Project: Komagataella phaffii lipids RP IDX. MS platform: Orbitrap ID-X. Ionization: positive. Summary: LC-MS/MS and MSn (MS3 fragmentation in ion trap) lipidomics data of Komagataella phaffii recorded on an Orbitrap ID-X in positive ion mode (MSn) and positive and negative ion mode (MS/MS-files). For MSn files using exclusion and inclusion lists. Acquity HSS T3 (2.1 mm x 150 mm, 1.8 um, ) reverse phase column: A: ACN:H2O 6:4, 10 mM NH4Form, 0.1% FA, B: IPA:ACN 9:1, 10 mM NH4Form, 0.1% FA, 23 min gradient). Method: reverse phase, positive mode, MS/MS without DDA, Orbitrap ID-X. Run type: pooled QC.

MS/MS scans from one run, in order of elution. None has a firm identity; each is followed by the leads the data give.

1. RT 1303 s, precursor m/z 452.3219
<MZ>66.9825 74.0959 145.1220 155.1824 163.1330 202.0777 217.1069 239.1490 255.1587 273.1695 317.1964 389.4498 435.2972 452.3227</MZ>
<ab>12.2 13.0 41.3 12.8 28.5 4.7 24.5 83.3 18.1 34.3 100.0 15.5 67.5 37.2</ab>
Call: Tentative composition C22H46NO8+.

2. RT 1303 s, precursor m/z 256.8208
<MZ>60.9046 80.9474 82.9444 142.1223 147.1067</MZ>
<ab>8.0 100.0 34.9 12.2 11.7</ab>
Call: Reads as inorganic or metal-containing ion. Estimated probability 0.65.

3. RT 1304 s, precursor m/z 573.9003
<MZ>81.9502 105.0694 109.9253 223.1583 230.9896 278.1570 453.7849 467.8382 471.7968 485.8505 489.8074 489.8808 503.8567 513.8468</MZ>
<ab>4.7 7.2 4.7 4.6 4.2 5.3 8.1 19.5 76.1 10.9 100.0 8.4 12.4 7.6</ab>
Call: Reads as inorganic or metal-containing ion. Estimated probability 0.80.

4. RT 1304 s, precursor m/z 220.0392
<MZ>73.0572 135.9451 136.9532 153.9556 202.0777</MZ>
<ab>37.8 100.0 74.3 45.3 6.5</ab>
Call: Reads as inorganic or metal-containing ion. Estimated probability 0.65.

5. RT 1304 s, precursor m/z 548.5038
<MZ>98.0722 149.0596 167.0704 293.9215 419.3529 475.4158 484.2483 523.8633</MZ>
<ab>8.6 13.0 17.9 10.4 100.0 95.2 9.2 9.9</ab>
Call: The ion is C35H66NO3+.

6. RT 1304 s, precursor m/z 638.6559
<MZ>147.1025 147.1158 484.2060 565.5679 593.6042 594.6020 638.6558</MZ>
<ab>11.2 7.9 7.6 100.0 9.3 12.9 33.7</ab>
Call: Reads as inorganic or metal-containing ion. Estimated probability 0.80.

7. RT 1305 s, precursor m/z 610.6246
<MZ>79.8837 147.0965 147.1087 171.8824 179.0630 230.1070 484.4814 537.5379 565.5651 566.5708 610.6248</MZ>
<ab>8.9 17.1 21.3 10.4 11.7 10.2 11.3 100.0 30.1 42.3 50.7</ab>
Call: Reads as inorganic or metal-containing ion. Estimated probability 0.80.

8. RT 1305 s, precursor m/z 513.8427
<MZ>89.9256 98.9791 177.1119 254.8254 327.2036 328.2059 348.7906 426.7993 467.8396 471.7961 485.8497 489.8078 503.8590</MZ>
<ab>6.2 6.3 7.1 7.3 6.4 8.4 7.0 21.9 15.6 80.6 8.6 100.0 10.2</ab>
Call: Reads as inorganic or metal-containing ion. Estimated probability 0.80.

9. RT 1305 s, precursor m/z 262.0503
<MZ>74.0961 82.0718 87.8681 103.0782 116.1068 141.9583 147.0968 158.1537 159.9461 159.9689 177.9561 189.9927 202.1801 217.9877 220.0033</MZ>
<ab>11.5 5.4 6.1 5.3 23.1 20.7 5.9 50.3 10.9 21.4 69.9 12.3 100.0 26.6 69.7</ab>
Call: Precursor loses C3H6 to 220.0033.

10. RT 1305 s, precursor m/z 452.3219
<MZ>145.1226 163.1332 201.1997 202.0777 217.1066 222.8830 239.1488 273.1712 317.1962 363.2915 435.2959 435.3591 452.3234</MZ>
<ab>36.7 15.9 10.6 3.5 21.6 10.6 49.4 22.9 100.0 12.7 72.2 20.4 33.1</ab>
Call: Tentative composition C22H46NO8+.

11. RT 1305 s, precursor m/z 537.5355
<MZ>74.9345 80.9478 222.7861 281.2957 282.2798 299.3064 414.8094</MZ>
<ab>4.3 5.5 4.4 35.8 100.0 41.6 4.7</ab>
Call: The ion is C34H69N2O2+.

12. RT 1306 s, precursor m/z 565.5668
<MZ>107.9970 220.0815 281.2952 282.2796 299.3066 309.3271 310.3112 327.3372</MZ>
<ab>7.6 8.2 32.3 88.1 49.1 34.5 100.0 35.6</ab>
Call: The ion is C36H73N2O2+.

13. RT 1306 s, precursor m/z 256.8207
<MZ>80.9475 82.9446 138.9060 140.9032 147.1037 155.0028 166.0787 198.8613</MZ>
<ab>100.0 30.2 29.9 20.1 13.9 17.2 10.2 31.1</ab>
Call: Reads as inorganic or metal-containing ion. Estimated probability 0.80.

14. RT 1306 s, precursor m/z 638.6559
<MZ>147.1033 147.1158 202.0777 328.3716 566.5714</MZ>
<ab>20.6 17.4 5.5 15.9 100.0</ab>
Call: Reads as inorganic or metal-containing ion. This scan alone may not settle the call. Estimated probability 0.78.

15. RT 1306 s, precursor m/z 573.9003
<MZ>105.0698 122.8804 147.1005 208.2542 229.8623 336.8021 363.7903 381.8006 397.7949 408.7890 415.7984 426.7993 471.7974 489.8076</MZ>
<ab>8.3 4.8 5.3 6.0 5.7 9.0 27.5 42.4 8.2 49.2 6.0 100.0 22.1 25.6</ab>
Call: Reads as inorganic or metal-containing ion. Estimated probability 0.80.

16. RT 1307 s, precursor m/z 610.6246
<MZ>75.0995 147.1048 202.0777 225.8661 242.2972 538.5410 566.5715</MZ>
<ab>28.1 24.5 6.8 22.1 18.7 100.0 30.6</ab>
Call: Reads as inorganic or metal-containing ion. This scan alone may not settle the call. Estimated probability 0.78.

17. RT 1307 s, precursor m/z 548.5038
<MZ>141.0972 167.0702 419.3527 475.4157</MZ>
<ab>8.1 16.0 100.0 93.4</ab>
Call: The ion is C35H66NO3+. This scan alone may not settle the call.

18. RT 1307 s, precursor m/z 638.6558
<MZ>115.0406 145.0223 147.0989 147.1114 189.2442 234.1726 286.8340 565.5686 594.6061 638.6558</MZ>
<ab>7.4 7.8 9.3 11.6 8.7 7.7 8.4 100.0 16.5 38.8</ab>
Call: Reads as inorganic or metal-containing ion. Estimated probability 0.80.

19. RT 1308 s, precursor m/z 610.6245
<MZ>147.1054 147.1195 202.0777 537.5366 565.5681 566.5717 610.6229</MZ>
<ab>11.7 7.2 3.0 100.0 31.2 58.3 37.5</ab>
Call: Reads as inorganic or metal-containing ion. Estimated probability 0.80.

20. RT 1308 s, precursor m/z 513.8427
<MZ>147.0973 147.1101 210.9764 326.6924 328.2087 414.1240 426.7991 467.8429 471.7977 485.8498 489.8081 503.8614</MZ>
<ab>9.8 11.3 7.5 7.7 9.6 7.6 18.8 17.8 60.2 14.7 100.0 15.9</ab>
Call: Reads as inorganic or metal-containing ion. Estimated probability 0.80.

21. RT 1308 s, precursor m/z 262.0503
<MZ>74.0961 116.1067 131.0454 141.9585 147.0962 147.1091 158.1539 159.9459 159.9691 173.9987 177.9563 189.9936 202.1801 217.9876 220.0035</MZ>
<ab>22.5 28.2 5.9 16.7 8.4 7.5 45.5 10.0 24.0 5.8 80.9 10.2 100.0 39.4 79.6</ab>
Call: Precursor loses C3H6 to 220.0035.

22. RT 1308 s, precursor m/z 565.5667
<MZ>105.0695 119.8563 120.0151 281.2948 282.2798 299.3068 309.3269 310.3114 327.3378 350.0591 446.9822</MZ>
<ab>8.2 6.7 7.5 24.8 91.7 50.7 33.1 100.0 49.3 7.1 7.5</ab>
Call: The ion is C36H73N2O2+.

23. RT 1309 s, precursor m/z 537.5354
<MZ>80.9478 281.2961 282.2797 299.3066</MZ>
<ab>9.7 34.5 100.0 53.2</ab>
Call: The ion is C34H69N2O2+.

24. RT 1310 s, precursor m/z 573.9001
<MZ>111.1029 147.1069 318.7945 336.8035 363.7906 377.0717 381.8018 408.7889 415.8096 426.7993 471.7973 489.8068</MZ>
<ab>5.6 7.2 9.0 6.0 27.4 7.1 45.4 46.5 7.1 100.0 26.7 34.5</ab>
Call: Reads as inorganic or metal-containing ion. Estimated probability 0.80.

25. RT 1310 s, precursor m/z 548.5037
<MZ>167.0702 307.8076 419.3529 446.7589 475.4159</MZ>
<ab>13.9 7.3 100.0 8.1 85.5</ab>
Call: The ion is C35H66NO3+.
